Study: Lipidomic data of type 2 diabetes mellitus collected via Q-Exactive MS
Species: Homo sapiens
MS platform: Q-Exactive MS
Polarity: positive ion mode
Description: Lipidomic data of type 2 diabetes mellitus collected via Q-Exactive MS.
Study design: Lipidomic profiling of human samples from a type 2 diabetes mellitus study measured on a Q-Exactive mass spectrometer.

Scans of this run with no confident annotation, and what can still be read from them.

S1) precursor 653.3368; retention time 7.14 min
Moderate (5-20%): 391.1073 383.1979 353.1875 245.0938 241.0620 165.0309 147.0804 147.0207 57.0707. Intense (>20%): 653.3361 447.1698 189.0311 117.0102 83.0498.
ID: Fragments with one fitting formula: 83.0498 C5H7O+. No confident formula. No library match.

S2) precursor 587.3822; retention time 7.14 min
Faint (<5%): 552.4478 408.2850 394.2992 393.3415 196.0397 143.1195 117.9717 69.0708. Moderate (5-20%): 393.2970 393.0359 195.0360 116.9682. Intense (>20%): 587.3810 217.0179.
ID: Composition C35H52N2NaO4+; not identified further. Another ion of the same compound would help confirm this.

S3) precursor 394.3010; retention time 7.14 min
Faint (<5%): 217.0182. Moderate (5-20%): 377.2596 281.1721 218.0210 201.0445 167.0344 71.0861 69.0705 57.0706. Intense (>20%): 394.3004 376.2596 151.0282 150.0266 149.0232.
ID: Fragments with one fitting formula: 71.0861 C5H11+, 69.0705 C5H9+. No confident formula. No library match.

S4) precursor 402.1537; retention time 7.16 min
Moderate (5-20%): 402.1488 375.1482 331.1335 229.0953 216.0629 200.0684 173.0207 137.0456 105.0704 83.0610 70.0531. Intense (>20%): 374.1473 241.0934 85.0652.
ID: Fragments with one fitting formula: 105.0704 C8H9+, 85.0652 C5H9O+, 83.0610 C4H7N2+. No confident formula. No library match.

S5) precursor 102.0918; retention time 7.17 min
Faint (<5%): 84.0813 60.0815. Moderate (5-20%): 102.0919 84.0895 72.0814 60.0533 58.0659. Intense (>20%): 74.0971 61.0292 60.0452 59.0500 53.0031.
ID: Ion formula probably C5H12NO+.
Peak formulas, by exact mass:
58.0659 = C3H8N+ (C2H4O lost)
59.0500 = C3H7O+ (C2H5N lost)
60.0452 = C2H6NO+ (C3H6 lost)
60.0815 = C3H10N+ (C2H2O lost)
72.0814 = C4H10N+ (CH2O lost)
74.0971 = C4H12N+ (CO lost)
84.0813 = C5H10N+ (H2O lost)
102.0919 = C5H12NO+ (precursor)

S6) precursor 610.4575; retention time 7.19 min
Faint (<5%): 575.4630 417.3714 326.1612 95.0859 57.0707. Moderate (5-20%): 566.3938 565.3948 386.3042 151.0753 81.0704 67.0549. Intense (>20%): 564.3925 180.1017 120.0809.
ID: Ion formula probably C37H60N3O4+.
Peak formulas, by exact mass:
67.0549 = C5H7+
81.0704 = C6H9+
120.0809 = C8H10N+
151.0753 = C9H11O2+
180.1017 = C10H14NO2+
564.3925 = C35H52N2O4+•

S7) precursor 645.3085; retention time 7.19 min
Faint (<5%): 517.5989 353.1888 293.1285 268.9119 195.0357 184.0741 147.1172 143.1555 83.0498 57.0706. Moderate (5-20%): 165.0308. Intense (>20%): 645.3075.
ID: Fragments with one fitting formula: 147.1172 C11H15+, 83.0498 C5H7O+, 57.0706 C4H9+. No confident formula. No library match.

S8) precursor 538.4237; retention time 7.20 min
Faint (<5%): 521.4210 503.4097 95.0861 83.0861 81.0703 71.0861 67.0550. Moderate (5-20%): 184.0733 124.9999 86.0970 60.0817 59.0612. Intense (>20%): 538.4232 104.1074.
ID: C28H61NO6P+; most likely C28H60NO6P as [M+H]+. No structure assigned.
Peak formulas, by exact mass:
60.0817 = C3H10N+
86.0970 = C5H12N+
95.0861 = C7H11+
104.1074 = C5H14NO+
124.9999 = C2H6O4P+
184.0733 = C5H15NO4P+
538.4232 = C28H61NO6P+ (precursor)

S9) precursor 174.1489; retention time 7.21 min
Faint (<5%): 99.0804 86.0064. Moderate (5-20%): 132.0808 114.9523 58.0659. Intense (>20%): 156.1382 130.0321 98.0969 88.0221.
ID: Composition C9H20NO2+; not identified further.
Chance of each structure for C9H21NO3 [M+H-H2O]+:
Triisopropanolamine, CC(O)CN(CC(C)O)CC(C)O, p=30%
none of these, p=70%
Peak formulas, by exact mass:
58.0659 = C3H8N+
98.0969 = C6H12N+ (C3H8O2 lost)
156.1382 = C9H18NO+ (H2O lost)

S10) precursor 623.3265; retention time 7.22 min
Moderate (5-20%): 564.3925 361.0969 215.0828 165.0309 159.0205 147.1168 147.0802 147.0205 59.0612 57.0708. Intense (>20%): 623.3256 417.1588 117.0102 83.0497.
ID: Fragments with one fitting formula: 147.1168 C11H15+, 83.0497 C5H7O+. No confident formula. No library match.

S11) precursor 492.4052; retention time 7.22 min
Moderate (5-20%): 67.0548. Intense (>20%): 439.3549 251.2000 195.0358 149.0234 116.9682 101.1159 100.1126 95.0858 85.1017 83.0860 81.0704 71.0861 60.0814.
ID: Ion formula probably C30H54NO4+. This spectrum alone may not be enough to confirm it.
Peak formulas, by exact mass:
67.0548 = C5H7+
71.0861 = C5H11+
81.0704 = C6H9+
83.0860 = C6H11+
85.1017 = C6H13+
95.0858 = C7H11+
149.0234 = C8H5O3+

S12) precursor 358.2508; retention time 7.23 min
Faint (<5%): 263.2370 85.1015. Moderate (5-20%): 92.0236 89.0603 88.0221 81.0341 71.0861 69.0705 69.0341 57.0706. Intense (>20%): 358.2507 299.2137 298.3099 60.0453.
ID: Fragments with one fitting formula: 89.0603 C4H9O2+, 85.1015 C6H13+, 81.0341 C5H5O+, 71.0861 C5H11+, 69.0705 C5H9+, 69.0341 C4H5O+, 57.0706 C4H9+. No confident formula. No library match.

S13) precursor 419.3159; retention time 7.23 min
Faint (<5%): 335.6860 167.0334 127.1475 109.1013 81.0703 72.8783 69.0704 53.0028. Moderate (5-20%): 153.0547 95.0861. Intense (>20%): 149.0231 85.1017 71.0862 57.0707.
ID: C26H43O4+; most likely C26H42O4 as [M+H]+. No structure assigned.
Chance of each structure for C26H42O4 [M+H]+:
Diisononyl phthalate, CC(C)CCCCCCOC(=O)c1ccccc1C(=O)OCCCCCCC(C)C, p=30%
Bis(3,5,5-trimethylhexyl) phthalate, CC(CCOC(=O)c1ccccc1C(=O)OCCC(C)CC(C)(C)C)CC(C)(C)C, p=5%
bis(2,4-dimethylheptyl) benzene-1,2-dicarboxylate, CCCC(C)CC(C)COC(=O)c1ccccc1C(=O)OCC(C)CC(C)CCC, p=3%
none of these, p=62%
Peak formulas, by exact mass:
57.0707 = C4H9+
71.0862 = C5H11+
85.1017 = C6H13+
95.0861 = C7H11+
149.0231 = C8H5O3+
153.0547 = C8H9O3+

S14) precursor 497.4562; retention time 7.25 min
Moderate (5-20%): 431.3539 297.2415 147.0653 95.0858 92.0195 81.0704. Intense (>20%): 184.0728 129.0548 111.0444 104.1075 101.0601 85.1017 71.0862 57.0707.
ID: Fragments with one fitting formula: 129.0548 C6H9O3+, 111.0444 C6H7O2+, 104.1075 C5H14NO+, 101.0601 C5H9O2+, 95.0858 C7H11+, 85.1017 C6H13+, 81.0704 C6H9+, 71.0862 C5H11+. No confident formula. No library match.

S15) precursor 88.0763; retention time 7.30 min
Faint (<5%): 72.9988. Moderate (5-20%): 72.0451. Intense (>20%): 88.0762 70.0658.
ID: C4H10NO+; most likely C4H9NO as [M+H]+. No structure assigned.
Peak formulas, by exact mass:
70.0658 = C4H8N+ (H2O lost)
72.0451 = C3H6NO+ (CH4 lost)
88.0762 = C4H10NO+ (precursor)
